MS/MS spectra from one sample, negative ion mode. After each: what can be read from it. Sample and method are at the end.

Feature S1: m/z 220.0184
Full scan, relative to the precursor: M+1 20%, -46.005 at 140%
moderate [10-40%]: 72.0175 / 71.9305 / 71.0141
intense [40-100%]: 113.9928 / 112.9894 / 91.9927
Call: Ion formula probably C7H7O8-. What was isolated is the M+1 isotope of that ion. Retention 2.1 min. Energy setting: 53.

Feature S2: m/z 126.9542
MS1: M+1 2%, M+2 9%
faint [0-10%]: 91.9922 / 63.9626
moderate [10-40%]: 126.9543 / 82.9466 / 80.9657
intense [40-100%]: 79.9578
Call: Reads as inorganic or metal-containing ion. Confidence 0.80. Retention 2.1 min. Energy setting: 53.

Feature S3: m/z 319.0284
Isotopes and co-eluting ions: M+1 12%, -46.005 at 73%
faint [0-10%]: 262.0177 / 183.0239
moderate [10-40%]: 112.9871
intense [40-100%]: 68.9958 [CF3-]
Call: Ion formula probably C9H10F3O9-. This ion alone may not settle the call. Confidence 0.85. Retention 2.1 min. Energy setting: 53.

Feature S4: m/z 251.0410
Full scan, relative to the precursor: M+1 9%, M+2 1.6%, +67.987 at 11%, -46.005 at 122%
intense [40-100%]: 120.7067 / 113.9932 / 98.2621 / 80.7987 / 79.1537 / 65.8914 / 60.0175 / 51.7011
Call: Composition C8H11O9-; not identified further. This ion alone may not settle the call. Much of the strong signal is not assigned to this ion. Retention 2.1 min. Energy setting: 53.

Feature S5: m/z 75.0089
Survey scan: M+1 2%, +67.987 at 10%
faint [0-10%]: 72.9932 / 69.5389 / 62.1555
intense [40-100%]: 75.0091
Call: Composition C2H3O3-; not identified further. This scan alone may not settle the call. Retention 2.1 min. Energy setting: 53.

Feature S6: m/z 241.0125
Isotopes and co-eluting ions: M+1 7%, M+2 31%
moderate [10-40%]: 241.0134 [C7H10ClO7- (precursor)] / 208.9866 [C6H6ClO6- loss of CH4O] / 208.8836 / 205.0363 [C7H9O7- loss of HCl] / 173.0106 / 151.0254 [C4H7O6- loss of C3H3ClO] / 99.0098 [C4H3O3-] / 91.9909 / 87.0096 [C3H3O3-] / 83.0147 [C4H3O2-] / 73.9962
intense [40-100%]: 143.0001 / 112.9895 / 72.9935 [C2HO3-] / 71.0140 [C3H3O2-] / 59.0139 [C2H3O2-]
Call: Ion formula probably C7H10ClO7-. This ion alone may not settle the call. Confidence 0.58. Retention 2.2 min. Energy setting: 53.

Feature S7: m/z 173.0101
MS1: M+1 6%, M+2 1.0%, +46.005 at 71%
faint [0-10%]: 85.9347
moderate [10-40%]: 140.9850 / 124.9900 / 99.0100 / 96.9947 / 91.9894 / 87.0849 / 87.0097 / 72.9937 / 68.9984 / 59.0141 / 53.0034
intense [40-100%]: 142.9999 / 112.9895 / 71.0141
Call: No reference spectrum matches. Formula: undetermined. Mass differences fit CH2O to 142.9999, C2H4O2 to 112.9895, C2H2O3 to 99.0100, C3H2O3 to 87.0097. Fragments with one fitting formula: 71.0141 C3H3O2-, 59.0141 C2H3O2-. Retention 2.2 min. Energy setting: 53.

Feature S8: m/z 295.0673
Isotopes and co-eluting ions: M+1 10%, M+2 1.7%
faint [0-10%]: 259.9202
moderate [10-40%]: 173.0114 / 143.0005 / 112.9897 / 99.0098 [C4H3O3-] / 91.9886 / 87.0092 [C3H3O3-] / 72.9935 [C2HO3-] / 71.0140 [C3H3O2-] / 59.0138 [C2H3O2-]
intense [40-100%]: 89.0252 [C3H5O3-]
Call: Ion C10H15O10-, likely [M-H]- of C10H16O10; structure open. Confidence 0.86. Retention 2.2 min. Energy setting: 53.

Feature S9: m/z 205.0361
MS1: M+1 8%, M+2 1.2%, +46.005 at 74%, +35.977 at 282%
moderate [10-40%]: 175.8372 / 133.8514 / 107.1162 / 102.9868 / 87.0094 [C3H3O3-] / 71.0140 [C3H3O2-] / 66.0568
intense [40-100%]: 112.9895 / 72.9932 [C2HO3-] / 59.0139 [C2H3O2-]
Call: Ion formula probably C7H9O7-. This scan alone may not settle the call. Confidence 0.80. Retention 2.2 min. Energy setting: 53.

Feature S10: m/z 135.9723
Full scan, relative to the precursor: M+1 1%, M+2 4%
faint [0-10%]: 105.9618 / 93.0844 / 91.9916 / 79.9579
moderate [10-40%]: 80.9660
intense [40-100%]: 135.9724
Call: Reads as inorganic or metal-containing ion. This scan alone may not settle the call. Confidence 0.78. Retention 2.2 min. Energy setting: 53.

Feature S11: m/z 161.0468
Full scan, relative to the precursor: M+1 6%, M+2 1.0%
faint [0-10%]: 96.9277 / 88.1193 / 82.9598
moderate [10-40%]: 161.0468 [C6H9O5- (precursor)] / 99.0464 / 59.0138 [C2H3O2-]
intense [40-100%]: 57.0345 [C3H5O-]
Call: Ion C6H9O5-, likely [M-H]- of C6H10O5; structure open. Confidence 0.89. Retention 2.2 min. Energy setting: 53.
Possible structures for C6H10O5 [M-H]- (probability): Meglutol, CC(O)(CC(=O)O)CC(=O)O, p=31% | 3-Hydroxyadipic acid, O=C(O)CCC(O)CC(=O)O, p=4% | other, p=65%

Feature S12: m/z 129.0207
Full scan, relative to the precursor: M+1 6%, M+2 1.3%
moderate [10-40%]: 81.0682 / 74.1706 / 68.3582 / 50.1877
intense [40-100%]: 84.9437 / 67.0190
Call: Reads as inorganic or metal-containing ion. This scan alone may not settle the call. Confidence 0.78. Retention 2.2 min. Energy setting: 53.

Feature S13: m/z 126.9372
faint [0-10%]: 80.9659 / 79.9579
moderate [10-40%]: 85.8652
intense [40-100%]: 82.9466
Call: Reads as inorganic or metal-containing ion. Confidence 0.80. Retention 2.2 min. Energy setting: 53.

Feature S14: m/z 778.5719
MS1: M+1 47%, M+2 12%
faint [0-10%]: 458.0800 / 225.2234 [C15H29O-] / 195.0436 / 119.9238 / 91.9939 / 91.9891 / 57.0346 [C3H5O-]
moderate [10-40%]: 732.5657 [C40H78NO10- loss of CH2O2] / 71.0140 [C3H3O2-]
intense [40-100%]: 59.0138 [C2H3O2-]
Call: Ion formula probably C41H80NO12-. Confidence 0.81. Retention 2.2 min. Energy setting: 53.

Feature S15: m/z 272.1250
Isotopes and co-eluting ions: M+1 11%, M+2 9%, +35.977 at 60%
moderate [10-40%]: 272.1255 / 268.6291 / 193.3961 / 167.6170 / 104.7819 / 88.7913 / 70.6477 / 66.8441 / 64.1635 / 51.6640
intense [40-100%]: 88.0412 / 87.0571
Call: Ion formula probably C11H18N3O5-. This scan alone may not settle the call. Much of the strong signal is not assigned to this ion. Retention 2.2 min. Energy setting: 53.

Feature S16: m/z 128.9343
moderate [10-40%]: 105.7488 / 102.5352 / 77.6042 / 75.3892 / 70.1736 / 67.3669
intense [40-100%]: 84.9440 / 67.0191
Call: Reads as inorganic or metal-containing ion. This scan alone may not settle the call. Confidence 0.78. The spectrum may be mixed. Retention 2.2 min. Energy setting: 53.

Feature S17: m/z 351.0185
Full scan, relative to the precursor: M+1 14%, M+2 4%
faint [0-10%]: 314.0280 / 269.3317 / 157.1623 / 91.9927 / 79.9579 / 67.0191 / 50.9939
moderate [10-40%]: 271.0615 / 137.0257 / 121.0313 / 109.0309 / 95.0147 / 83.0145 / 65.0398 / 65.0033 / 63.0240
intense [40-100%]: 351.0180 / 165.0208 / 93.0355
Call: Ion C15H11O8S-, likely [M-H]- of C15H12O8S; structure open. Retention 2.3 min. Energy setting: 53.

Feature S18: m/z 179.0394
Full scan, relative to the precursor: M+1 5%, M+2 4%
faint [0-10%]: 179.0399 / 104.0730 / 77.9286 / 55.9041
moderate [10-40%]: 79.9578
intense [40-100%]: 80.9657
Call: Reads as inorganic or metal-containing ion. This scan alone may not settle the call. Confidence 0.78. Retention 2.3 min. Energy setting: 53.

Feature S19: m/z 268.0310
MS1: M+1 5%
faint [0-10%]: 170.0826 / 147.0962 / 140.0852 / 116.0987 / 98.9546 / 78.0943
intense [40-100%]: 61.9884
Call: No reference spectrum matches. Formula candidates: C7H10NO10- 0.61. Retention 2.3 min. Energy setting: 53.

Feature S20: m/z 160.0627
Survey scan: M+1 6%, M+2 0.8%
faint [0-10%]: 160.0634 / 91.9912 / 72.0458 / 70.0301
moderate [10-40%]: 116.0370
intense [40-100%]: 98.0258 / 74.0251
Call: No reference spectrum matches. Formula: undetermined. Fragments with one fitting formula: 74.0251 C2H4NO2-, 72.0458 C3H6NO-, 70.0301 C3H4NO-. Often a marker: 74.0251 (glycinate); isomers are possible. Retention 2.3 min. Energy setting: 53.

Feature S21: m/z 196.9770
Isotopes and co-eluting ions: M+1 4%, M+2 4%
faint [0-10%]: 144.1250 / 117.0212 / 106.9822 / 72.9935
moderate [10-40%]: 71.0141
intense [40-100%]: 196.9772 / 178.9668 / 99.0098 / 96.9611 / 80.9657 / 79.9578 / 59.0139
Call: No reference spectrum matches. Formula: undetermined. Mass differences fit H2O to 178.9668. Fragments with one fitting formula: 72.9935 C2HO3-, 71.0141 C3H3O2-, 59.0139 C2H3O2-. Retention 2.3 min. Energy setting: 53.

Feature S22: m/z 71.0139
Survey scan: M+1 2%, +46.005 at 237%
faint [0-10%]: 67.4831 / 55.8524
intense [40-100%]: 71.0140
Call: Composition C3H3O2-; not identified further. May be an in-source fragment. Retention 2.3 min. Energy setting: 53.

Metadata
Species: Mus musculus
Acquired on: Thermo Q Exactive Orbitrap
Study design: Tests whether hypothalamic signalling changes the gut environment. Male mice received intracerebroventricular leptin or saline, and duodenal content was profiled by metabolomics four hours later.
Sample: time: 4 h after injection; material: duodenum intestinal content; treatment: intracerebroventricular leptin; dose: 3 µg per mouse; chromatography: HILIC; Merck SeQuant ZIC-HILIC (150 x 2.1 mm, 5 µm)
Project: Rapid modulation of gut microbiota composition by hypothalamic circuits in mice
